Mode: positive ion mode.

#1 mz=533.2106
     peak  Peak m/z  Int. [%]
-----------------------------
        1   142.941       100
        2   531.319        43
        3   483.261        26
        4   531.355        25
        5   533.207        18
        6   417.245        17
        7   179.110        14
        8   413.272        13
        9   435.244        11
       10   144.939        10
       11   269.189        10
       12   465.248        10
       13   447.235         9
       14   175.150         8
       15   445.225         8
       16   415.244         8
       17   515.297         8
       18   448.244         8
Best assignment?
Unknown. It comes off at 4.9 min.

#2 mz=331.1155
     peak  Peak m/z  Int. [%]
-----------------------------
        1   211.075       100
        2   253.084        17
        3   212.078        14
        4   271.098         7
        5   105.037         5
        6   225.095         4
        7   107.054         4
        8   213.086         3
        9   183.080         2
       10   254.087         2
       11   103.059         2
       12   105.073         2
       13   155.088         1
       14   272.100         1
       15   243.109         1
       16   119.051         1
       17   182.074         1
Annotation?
Best ion formula, uncertain: C18H19O6+. This ion alone may not settle the call. It comes off at 4.5 min.
Peak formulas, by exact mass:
  271.098 = C16H15O4+ (C2H4O2 lost)
  211.075 = C14H11O2+ (C4H8O4 lost)

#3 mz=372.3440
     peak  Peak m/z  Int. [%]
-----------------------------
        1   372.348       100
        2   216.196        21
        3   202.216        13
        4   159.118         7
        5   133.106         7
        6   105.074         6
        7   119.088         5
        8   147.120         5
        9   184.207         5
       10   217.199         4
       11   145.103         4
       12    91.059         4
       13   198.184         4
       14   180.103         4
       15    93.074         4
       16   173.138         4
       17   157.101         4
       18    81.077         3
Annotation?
C22H46NO3+; most likely C22H46NO3 as [M]+. No structure assigned. It comes off at 4.8 min.

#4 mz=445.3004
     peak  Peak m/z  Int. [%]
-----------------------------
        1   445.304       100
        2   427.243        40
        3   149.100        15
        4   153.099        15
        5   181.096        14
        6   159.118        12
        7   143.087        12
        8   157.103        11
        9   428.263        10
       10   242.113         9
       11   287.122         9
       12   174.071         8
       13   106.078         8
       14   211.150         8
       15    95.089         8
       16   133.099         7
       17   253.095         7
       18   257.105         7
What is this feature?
Fragments with one fitting formula: 159.118 C12H15+, 143.087 C11H11+. It comes off at 5.3 min.

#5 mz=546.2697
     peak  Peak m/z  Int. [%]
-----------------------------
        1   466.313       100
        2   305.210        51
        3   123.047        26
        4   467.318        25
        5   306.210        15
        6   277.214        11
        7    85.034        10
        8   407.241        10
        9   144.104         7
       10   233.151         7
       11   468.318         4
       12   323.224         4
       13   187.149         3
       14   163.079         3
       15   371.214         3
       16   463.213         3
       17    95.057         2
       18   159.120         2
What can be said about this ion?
Composition C26H44NO9S+; not identified further. It comes off at 5.2 min.

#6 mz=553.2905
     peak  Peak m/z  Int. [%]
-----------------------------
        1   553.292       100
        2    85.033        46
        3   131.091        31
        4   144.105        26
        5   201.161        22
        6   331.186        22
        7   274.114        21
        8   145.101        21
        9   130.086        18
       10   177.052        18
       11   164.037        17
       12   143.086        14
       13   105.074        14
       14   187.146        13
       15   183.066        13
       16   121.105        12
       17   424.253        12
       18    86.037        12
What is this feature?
Losses from the precursor: C5H7NO3 to 424.253. Fragments with one fitting formula: 145.101 C11H13+, 143.086 C11H11+. It comes off at 5.3 min.

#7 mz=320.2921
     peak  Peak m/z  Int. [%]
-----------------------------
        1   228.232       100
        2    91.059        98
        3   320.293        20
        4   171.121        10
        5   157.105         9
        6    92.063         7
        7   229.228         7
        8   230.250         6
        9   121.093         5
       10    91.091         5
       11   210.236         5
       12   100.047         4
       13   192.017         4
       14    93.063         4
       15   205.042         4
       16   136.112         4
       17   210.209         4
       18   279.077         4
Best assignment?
C21H38NO+; most likely C21H38NO as [M]+. No structure assigned. Likely class: Benzene and substituted derivatives. It comes off at 5.0 min.
Chance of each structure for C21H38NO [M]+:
  benzyl-(12-hydroxydodecyl)-dimethylazanium, C[N+](C)(CCCCCCCCCCCCO)Cc1ccccc1: 46%
  benzyl-(2-hydroxydodecyl)-dimethylazanium, CCCCCCCCCCC(O)C[N+](C)(C)Cc1ccccc1: 17%
  none of these: 37%
Peak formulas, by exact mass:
  320.293 = C21H38NO+ (precursor)
  230.250 = C14H32NO+ (C7H6 lost)
  228.232 = C14H30NO+ (C7H8 lost)

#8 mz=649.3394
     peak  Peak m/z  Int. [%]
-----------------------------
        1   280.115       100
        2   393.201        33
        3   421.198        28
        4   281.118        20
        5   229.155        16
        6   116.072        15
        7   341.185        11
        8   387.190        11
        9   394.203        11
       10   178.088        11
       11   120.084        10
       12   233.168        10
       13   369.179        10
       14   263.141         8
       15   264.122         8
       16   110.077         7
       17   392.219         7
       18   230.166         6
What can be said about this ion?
C32H49N4O10+; most likely C32H48N4O10 as [M+H]+. No structure assigned. It comes off at 4.3 min.
Peak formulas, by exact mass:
  421.198 = C21H29N2O7+
  392.219 = C20H30N3O5+
  280.115 = C9H18N3O7+
  264.122 = C14H18NO4+
  263.141 = C14H19N2O3+
  230.166 = C14H20N3+
  229.155 = C11H21N2O3+

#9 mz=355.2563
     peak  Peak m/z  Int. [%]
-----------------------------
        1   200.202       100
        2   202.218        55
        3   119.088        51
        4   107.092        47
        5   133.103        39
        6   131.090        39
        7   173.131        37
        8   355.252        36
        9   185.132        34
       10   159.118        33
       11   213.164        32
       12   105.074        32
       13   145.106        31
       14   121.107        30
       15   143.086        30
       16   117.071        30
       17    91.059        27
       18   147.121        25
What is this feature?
Fragments with one fitting formula: 143.086 C11H11+, 117.071 C9H9+. It comes off at 5.0 min.

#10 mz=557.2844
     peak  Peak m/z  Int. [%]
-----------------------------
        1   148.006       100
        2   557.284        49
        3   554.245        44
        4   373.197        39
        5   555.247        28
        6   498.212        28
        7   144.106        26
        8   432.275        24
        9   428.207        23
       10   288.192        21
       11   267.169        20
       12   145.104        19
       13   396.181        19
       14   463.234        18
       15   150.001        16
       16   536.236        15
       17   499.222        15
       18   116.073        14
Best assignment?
Best ion formula, uncertain: C25H46N2NaO8S+. This ion alone may not settle the call. It comes off at 4.6 min.
Peak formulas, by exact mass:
  557.284 = C25H46N2NaO8S+ (precursor)
  499.222 = C22H38NNaO8S+•
  498.212 = C22H37NNaO8S+ (C3H9N lost)
  396.181 = C18H31NNaO5S+ (C7H15NO3 lost)
  267.169 = C12H24N2NaO3+
  148.006 = C4H6NO3S+
  145.104 = C8H17S+

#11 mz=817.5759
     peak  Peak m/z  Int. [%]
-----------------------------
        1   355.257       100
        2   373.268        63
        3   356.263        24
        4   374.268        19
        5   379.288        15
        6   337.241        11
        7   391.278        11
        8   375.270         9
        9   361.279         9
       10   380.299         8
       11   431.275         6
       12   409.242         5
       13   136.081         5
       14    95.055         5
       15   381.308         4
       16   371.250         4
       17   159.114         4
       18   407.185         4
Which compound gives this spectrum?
Composition C48H81O10+; not identified further. Some main peaks are unassigned, so the spectrum may be mixed. It comes off at 5.1 min.

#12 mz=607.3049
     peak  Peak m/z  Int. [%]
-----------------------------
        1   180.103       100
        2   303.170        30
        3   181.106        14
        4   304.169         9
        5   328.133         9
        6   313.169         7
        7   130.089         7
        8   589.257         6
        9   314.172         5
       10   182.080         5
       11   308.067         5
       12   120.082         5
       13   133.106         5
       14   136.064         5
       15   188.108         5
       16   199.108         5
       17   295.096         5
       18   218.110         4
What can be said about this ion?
C33H43N4O7+; most likely C33H42N4O7 as [M+H]+. No structure assigned. Likely class: Tetrapyrroles and derivatives. This scan alone may not settle the call. It comes off at 4.6 min.
Peak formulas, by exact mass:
  328.133 = C22H18NO2+
  314.172 = C14H24N3O5+
  313.169 = C22H21N2+
  308.067 = C16H10N3O4+
  304.169 = C21H22NO+
  303.170 = C17H23N2O3+
  199.108 = C9H15N2O3+
  188.108 = C12H14NO+
  180.103 = C10H14NO2+

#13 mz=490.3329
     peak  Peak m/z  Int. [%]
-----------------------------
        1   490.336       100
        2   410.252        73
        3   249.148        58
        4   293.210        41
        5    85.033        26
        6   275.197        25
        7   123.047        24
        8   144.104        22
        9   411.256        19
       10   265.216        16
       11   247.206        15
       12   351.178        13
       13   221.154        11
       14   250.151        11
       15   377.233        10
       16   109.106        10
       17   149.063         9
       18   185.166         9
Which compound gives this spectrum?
Unknown. It comes off at 4.3 min.

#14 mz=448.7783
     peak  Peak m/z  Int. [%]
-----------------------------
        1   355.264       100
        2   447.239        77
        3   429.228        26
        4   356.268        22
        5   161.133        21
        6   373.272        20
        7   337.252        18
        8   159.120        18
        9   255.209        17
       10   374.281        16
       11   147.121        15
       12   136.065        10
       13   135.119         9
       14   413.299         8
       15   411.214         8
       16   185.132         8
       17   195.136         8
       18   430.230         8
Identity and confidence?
Fragments with one fitting formula: 161.133 C12H17+. It comes off at 5.1 min.

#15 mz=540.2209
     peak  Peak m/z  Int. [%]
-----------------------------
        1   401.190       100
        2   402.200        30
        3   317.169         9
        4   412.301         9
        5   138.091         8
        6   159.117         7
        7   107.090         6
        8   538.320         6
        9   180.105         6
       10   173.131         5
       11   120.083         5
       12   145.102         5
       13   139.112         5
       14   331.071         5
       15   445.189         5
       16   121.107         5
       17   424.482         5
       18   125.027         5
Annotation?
C24H39NNaO9S+; most likely C24H39NO9S as [M+Na]+. No structure assigned. This ion alone may not settle the call. It comes off at 4.8 min.
Peak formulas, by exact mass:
  402.200 = C21H31NaO6+•
  401.190 = C19H31NO6S+•
  180.105 = C7H18NO2S+
  159.117 = C12H15+
  145.102 = C11H13+
  139.112 = C9H15O+
  138.091 = C8H12NO+
  125.027 = C3H9O3S+
  120.083 = C5H14NS+

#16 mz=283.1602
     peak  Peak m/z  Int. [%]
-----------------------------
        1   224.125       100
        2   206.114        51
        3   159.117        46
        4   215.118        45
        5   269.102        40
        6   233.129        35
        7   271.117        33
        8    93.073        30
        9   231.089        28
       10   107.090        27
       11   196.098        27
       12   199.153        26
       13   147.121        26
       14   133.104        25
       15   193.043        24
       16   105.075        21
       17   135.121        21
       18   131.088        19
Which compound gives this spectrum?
No annotation. It comes off at 5.1 min.

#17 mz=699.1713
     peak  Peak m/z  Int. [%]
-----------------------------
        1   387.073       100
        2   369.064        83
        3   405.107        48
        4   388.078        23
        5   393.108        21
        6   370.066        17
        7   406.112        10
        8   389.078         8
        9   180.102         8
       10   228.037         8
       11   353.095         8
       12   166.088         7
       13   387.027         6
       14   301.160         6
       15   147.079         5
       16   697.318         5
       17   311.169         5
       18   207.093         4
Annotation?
Best ion formula, uncertain: C30H35O19+. It comes off at 4.5 min.
Peak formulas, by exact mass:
  387.073 = C19H15O9+
  387.027 = C7H15O18+
  369.064 = C12H17O13+
  301.160 = C22H21O+

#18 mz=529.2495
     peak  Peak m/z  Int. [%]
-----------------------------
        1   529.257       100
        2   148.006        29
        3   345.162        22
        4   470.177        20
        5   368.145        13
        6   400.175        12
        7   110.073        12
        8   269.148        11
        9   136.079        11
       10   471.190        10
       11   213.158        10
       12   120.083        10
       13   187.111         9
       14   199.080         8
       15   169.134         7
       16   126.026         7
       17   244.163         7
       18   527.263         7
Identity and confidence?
Losses from the precursor: C3H9N to 470.177. It comes off at 4.2 min.

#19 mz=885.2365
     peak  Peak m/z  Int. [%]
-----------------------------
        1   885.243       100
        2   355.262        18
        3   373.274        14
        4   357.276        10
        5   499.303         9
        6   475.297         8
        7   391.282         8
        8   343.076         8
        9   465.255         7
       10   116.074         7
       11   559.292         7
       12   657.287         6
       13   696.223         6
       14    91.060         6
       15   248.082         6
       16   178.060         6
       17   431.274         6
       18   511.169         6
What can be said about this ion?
Likely COc1cc(C=CC(=O)OCC2OC(COC(C)=O)(OC3OC(COC(C)=O)C(OC(C)=O)C(O)C3OC(C)=O)C(OC(=O)C=Cc3ccc(O)c(OC)c3)C2O)ccc1O or a close isomer (C40H46O21, [M+Na]+). This scan alone may not settle the call. It comes off at 5.3 min.
Chance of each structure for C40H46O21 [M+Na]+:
  COc1cc(C=CC(=O)OCC2OC(COC(C)=O)(OC3OC(COC(C)=O)C(OC(C)=O)C(O)C3OC(C)=O)C(OC(=O)C=Cc3ccc(O)c(OC)c3)C2O)ccc1O: 14%
  COc1cc(C=CC(=O)OCC2OC(COC(C)=O)(OC3OC(COC(C)=O)C(O)C(OC(C)=O)C3OC(C)=O)C(OC(=O)C=Cc3ccc(O)c(OC)c3)C2O)ccc1O: 8%
  COc1cc(C=CC(=O)OCC2OC(COC(C)=O)(OC3OC(COC(C)=O)C(OC(C)=O)C(OC(C)=O)C3O)C(OC(=O)C=Cc3ccc(O)c(OC)c3)C2O)ccc1O: 5%
  COc1cc(C=CC(=O)OCC2OC(CO)(OC3OC(COC(C)=O)C(OC(C)=O)C(O)C3OC(C)=O)C(OC(=O)C=Cc3ccc(OC(C)=O)c(OC)c3)C2O)ccc1O (in silico): 3%
  none of these: 70%
Peak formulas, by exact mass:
  885.243 = C40H46NaO21+ (precursor)
  511.169 = C20H31O15+

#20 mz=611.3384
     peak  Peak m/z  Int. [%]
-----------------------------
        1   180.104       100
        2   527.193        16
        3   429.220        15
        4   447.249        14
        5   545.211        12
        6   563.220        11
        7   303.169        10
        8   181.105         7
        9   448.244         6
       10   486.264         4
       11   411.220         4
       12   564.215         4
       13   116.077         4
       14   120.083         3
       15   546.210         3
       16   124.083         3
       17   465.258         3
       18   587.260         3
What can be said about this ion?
Best ion formula, uncertain: C33H47N4O7+. This scan alone may not settle the call. Some main peaks are unassigned, so the spectrum may be mixed. It comes off at 4.8 min.

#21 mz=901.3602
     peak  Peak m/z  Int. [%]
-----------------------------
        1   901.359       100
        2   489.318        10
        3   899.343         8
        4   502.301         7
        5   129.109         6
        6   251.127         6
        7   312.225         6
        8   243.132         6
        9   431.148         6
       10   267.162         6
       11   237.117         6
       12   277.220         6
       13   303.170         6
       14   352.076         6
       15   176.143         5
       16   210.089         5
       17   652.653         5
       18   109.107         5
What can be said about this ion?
Best ion formula, uncertain: C48H54N4NaO12+. This ion alone may not settle the call. It comes off at 4.6 min.
Peak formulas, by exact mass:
  901.359 = C48H54N4NaO12+ (precursor)
  312.225 = C14H31N3NaO3+
  237.117 = C16H15NO+•
  176.143 = C12H18N+

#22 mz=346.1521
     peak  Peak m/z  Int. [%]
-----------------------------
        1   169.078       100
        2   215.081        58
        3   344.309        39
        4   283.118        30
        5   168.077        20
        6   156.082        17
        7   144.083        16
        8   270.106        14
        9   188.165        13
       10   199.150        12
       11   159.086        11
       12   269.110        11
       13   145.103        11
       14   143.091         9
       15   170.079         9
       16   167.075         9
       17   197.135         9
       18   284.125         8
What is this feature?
Fragments with one fitting formula: 156.082 C11H10N+. It comes off at 4.3 min.

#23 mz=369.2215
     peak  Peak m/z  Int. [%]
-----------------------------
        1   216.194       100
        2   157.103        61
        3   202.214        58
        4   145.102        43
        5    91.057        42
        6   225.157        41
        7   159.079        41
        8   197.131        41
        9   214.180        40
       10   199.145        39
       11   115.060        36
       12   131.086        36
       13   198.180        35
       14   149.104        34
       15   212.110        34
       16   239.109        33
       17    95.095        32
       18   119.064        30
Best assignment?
Fragments with one fitting formula: 145.102 C11H13+, 131.086 C10H11+. It comes off at 4.8 min.

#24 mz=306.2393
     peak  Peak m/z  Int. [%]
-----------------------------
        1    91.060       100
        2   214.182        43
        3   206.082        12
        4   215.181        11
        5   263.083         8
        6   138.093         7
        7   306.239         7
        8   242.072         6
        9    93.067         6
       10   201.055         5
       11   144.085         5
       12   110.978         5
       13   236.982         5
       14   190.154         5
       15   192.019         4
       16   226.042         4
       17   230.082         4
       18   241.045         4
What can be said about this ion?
Best ion formula, uncertain: C19H32NO2+. This scan alone may not settle the call. Some main peaks are unassigned, so the spectrum may be mixed. It comes off at 4.4 min.

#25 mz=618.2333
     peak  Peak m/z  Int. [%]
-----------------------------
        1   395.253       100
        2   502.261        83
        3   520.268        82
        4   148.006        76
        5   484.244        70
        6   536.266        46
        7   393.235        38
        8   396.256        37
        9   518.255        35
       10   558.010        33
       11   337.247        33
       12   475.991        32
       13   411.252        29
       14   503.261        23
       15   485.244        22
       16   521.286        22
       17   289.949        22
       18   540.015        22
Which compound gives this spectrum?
Tentatively 3-Sulfocholyltaurine, CC(CCC(=O)NCCS(=O)(=O)O)C1CCC2C3C(O)CC4CC(OS(=O)(=O)O)CCC4(C)C3CC(O)C12C or a related isomer (C26H45NO10S2, [M+Na]+). It comes off at 5.2 min.
Chance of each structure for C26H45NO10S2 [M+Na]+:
  3-Sulfocholyltaurine, CC(CCC(=O)NCCS(=O)(=O)O)C1CCC2C3C(O)CC4CC(OS(=O)(=O)O)CCC4(C)C3CC(O)C12C: 20%
  CC(CCC(=O)NCCS(=O)(=O)O)C1CCC2C3C(OS(=O)(=O)O)CC4CC(O)CCC4(C)C3CC(O)C12C: 7%
  none of these: 73%
Peak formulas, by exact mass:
  536.266 = C26H43NNaO7S+ (H2O3S lost)
  485.244 = C21H41O10S+ (C5H4NNaS lost)
  484.244 = C21H42NO7S2+ (C5H3NaO3 lost)
  148.006 = C4H6NO3S+

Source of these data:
Organism or sample type: Mus musculus
Acquired on: maXis 4G
Preparation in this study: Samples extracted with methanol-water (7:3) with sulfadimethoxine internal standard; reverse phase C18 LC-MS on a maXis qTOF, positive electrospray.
Run details: treatment: phenylalanocholic, leucocholic and tyrosocholic acid gavage; material: feces; time: time point 2; extract: methanol-water (7:3)
Project: Bile acids gavage experiment
Tags: bile acids, mice
